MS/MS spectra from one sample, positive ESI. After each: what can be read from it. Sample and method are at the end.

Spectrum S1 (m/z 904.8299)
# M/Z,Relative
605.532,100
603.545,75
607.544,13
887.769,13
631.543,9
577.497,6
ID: Tentative composition C57H110NO6+. A better scan would help confirm this. tR 28.7 min.

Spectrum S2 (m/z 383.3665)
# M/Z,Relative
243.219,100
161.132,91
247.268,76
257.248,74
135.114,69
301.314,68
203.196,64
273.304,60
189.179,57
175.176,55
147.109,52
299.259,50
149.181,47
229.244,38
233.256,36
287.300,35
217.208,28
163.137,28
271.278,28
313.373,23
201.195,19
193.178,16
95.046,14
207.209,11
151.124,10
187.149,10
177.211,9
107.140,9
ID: Ion formula C28H47+; adduct and structure open. A better scan would help confirm this. Much of the strong signal is not assigned to this ion. tR 28.8 min.

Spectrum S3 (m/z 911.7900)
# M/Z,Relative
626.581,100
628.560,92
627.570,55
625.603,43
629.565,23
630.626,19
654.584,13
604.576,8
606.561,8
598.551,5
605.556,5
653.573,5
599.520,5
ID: Tentative composition C57H106NaO6+. What was isolated is the M+2 isotope of that ion. tR 28.8 min.

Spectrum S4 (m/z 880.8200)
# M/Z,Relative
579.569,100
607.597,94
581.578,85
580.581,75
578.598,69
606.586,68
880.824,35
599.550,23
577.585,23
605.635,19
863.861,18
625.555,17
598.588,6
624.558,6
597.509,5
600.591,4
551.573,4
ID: Tentative composition C55H108NO6+. What was isolated is the M+2 isotope of that ion. tR 28.8 min.

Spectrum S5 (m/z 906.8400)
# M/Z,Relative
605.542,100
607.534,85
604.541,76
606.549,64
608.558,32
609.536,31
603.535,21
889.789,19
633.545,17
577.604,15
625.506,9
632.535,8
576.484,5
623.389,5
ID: Tentative composition C57H110NO6+. What was isolated is the M+2 isotope of that ion. tR 28.8 min.

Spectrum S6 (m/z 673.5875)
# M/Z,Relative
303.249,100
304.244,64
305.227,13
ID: Ion formula C45H78NaO2+; adduct and structure open. A better scan would help confirm this. tR 28.8 min.

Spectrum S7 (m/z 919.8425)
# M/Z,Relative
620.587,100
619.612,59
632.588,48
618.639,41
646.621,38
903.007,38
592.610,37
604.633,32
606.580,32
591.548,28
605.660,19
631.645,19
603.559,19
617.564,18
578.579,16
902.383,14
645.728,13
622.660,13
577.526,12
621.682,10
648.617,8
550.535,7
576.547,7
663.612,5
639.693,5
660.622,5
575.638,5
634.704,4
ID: Tentative composition C57H111N2O6+. Another ion of the same compound would help confirm this. tR 28.8 min.
Annotated peaks: 591.548 C37H71N2O3+; 603.559 C39H73NO3+•; 605.660 C42H85O+; 606.580 C39H76NO3+; 617.564 C39H73N2O3+; 619.612 C40H79N2O2+; 645.728 C46H93+

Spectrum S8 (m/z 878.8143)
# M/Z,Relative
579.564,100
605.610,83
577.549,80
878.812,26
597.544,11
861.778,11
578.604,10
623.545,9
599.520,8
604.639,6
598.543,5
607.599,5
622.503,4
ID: Tentative composition C55H108NO6+. Much of the strong signal is not assigned to this ion. tR 28.9 min.

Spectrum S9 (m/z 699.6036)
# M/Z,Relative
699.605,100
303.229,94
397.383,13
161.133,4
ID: Likely SE 29:1/18:2, CCCCCC=CCC=CCCCCCCCC(=O)OC1CCC2(C)C(=CCC3C2CCC2(C)C(C(C)CCC(CC)C(C)C)CCC32)C1 or a close isomer (C47H80O2, [M+Na]+). Class: Steroids and steroid derivatives. tR 28.9 min.
Structure candidates for C47H80O2 [M+Na]+, most likely first: SE 29:1/18:2, CCCCCC=CCC=CCCCCCCCC(=O)OC1CCC2(C)C(=CCC3C2CCC2(C)C(C(C)CCC(CC)C(C)C)CCC32)C1, p=0.80; none of these, p=0.20
Annotated peaks: 161.133 C12H17+; 303.229 C18H32NaO2+; 397.383 C29H49+; 699.605 C47H80NaO2+ (precursor)

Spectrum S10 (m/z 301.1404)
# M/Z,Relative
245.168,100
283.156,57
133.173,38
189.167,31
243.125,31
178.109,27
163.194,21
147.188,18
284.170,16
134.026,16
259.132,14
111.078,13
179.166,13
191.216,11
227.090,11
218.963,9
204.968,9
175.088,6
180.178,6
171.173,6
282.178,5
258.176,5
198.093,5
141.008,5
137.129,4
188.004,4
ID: Tentative composition C16H22NaO4+. A better scan would help confirm this. Much of the strong signal is not assigned to this ion. tR 28.9 min.

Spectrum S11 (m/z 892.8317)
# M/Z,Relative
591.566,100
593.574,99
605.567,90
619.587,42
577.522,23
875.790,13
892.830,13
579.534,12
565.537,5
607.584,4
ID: Tentative composition C56H110NO6+. A better scan would help confirm this. tR 28.9 min.

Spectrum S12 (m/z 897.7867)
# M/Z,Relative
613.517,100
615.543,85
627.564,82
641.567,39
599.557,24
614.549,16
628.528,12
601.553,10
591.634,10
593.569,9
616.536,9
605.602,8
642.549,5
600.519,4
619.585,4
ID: Tentative composition C56H106NaO6+. A better scan would help confirm this. tR 29.0 min.

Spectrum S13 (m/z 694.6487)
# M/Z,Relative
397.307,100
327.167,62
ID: Tentative composition C47H84NO2+. A better scan would help confirm this. tR 29.0 min.

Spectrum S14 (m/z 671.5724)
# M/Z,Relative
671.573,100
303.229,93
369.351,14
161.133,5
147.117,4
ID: Tentatively the lipid CE 18:2 (C45H76O2, [M+Na]+). tR 29.0 min.
Annotated peaks: 147.117 C11H15+; 161.133 C12H17+; 303.229 C18H32NaO2+; 369.351 C27H45+; 671.573 C45H76NaO2+ (precursor)

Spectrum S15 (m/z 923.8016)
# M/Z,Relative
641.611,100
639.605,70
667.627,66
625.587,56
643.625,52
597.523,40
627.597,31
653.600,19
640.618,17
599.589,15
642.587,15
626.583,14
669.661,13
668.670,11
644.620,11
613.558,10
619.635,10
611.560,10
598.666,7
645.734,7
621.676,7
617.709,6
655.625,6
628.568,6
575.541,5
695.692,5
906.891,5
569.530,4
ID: Tentative composition C60H107O6+. A better scan would help confirm this. tR 29.0 min.

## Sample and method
Organism: Homo sapiens
MS platform: LTQ Velos ETD
Study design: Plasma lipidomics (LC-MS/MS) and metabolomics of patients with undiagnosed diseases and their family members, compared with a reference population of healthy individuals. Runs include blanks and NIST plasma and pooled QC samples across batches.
Sample metadata: material: blood plasma; method: LC-MS/MS lipidomics, positive mode; clinical group: undiagnosed disease network participant (proband or relative)
Project: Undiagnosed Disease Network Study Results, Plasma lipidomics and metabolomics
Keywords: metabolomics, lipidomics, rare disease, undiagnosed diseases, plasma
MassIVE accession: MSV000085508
